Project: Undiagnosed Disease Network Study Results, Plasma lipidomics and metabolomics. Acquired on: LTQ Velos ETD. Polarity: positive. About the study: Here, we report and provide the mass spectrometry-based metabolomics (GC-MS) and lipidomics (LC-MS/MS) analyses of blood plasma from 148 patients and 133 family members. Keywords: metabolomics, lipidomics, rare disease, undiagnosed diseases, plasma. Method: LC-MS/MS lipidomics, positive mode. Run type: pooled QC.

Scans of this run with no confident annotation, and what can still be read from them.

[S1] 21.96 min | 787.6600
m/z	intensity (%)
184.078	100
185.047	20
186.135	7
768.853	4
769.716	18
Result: Best ion formula, uncertain: C45H90N2O6P+. The selected precursor is its M+2 isotope peak.

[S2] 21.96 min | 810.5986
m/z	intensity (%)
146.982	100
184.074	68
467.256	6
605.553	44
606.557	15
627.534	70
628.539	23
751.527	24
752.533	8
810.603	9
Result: Ion formula C44H86NNaO8P+; adduct and structure open. A better scan would help confirm this. Estimated probability 0.93.
Peak assignments: 146.982 C2H5NaO4P+; 467.256 C23H41NaO6P+; 605.553 C39H73O4+; 751.527 C41H77NaO8P+ (loss of C3H9N); 810.603 precursor

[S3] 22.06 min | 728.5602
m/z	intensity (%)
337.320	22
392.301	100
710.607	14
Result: Best ion formula, uncertain: C41H79NO7P+. A better scan would help confirm this.
